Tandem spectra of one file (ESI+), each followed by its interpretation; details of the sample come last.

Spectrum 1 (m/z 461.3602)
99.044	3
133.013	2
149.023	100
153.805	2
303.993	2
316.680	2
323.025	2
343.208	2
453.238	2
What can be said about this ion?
Candidate ion formulas, none certain: C29H49O4+ (53% of fragment height). tR 3135 s.

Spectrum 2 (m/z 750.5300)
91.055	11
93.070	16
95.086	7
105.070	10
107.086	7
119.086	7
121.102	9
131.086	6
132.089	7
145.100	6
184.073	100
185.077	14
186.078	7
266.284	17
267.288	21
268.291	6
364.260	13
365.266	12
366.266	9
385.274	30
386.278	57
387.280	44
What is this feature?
By mass alone: 105.070 C8H9+, 93.070 C7H9+, 91.055 C7H7+. tR 3202 s.

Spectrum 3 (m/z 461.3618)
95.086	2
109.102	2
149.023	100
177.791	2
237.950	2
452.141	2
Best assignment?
Ion formula probably C29H49O4+. Likely class: Benzene and substituted derivatives. Estimated probability 0.76. tR 3203 s.
Chance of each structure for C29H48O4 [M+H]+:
1-O-decyl 2-O-undecyl benzene-1,2-dicarboxylate, CCCCCCCCCCCOC(=O)c1ccccc1C(=O)OCCCCCCCCCC (0.13)
1-O-decyl 2-O-(9-methyldecyl) benzene-1,2-dicarboxylate, CCCCCCCCCCOC(=O)c1ccccc1C(=O)OCCCCCCCCC(C)C (0.06)
1-O-hexadecyl 2-O-(3-methylbutyl) benzene-1,2-dicarboxylate, CCCCCCCCCCCCCCCCOC(=O)c1ccccc1C(=O)OCCC(C)C (0.04)
CCCCCCCCCCCCCCOC(=O)c1ccccc1C(=O)OC(C)CCC(C)C (0.04)
2-O-(8-methylnonyl) 1-O-undecyl benzene-1,2-dicarboxylate, CCCCCCCCCCCOC(=O)c1ccccc1C(=O)OCCCCCCCC(C)C (0.04)
not listed (0.69)

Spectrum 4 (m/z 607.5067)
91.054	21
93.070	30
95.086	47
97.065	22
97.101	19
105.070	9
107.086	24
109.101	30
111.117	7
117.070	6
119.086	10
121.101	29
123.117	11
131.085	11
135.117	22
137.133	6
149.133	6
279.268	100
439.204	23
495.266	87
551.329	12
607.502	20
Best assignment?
By mass alone: 109.101 C8H13+, 95.086 C7H11+, 93.070 C7H9+. tR 3210 s.

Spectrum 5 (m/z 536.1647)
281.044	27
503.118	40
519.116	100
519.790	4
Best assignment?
Likely siloxane background ion. A better scan would help confirm this. Estimated probability 0.93. tR 3232 s.

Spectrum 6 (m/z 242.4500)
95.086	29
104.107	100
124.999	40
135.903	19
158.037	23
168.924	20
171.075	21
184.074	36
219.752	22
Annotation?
Not annotated. tR 3263 s.

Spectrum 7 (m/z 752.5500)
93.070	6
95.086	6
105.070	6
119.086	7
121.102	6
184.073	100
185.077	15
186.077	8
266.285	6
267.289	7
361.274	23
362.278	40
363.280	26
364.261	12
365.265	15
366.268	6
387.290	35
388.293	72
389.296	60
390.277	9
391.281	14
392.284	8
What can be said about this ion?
By mass alone: 121.102 C9H13+, 119.086 C9H11+, 95.086 C7H11+. tR 3278 s.

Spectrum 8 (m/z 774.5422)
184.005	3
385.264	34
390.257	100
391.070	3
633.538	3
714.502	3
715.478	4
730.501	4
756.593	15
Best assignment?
The ion is C45H77NO7P+. Likely class: Glycerophospholipids. A better scan would help confirm this. Estimated probability 0.98. tR 3281 s.

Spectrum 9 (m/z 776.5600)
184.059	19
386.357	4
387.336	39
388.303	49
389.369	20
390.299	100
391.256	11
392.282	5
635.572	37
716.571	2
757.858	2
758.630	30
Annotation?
Ion formula probably C45H79NO7P+. A better scan would help confirm this. tR 3292 s.

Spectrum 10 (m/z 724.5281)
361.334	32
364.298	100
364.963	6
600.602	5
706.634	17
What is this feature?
The ion is C41H75NO7P+. Likely class: Glycerophospholipids. A better scan would help confirm this. Estimated probability 0.98. tR 3314 s.

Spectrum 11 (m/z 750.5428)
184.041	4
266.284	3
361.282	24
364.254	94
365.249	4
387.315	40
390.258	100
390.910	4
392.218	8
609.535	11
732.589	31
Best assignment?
Ion formula probably C43H77NO7P+. tR 3334 s.

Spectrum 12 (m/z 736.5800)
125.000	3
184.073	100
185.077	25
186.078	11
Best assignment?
Tentatively the lipid PC O-32:0;O (C40H82NO8P, [M+H]+). Estimated probability 0.83. tR 3360 s.

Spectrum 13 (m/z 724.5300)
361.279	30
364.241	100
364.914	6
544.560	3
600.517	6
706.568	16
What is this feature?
The ion is C41H75NO7P+. Likely class: Glycerophospholipids. A better scan would help confirm this. Estimated probability 0.98. tR 3377 s.

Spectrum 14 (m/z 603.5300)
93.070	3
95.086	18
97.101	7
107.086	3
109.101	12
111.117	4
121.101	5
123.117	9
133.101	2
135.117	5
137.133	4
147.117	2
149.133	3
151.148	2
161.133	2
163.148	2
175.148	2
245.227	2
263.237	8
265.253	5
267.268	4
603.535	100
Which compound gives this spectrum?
By mass alone: 123.117 C9H15+, 109.101 C8H13+, 95.086 C7H11+. tR 3379 s.

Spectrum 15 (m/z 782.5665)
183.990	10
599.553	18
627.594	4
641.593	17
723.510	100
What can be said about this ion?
The ion is C42H82NNaO8P+. A better scan would help confirm this. tR 3386 s.

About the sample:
Organism or sample type: Mus musculus
Mass spectrometer: LTQ Orbitrap Velos
Sample: time: 4 days; method: lipidomics LC-MS/MS positive mode, LTQ Orbitrap Velos; material: lung
Study: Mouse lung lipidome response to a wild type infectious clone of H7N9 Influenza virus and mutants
Tags: omics, lipidomics, H7N9
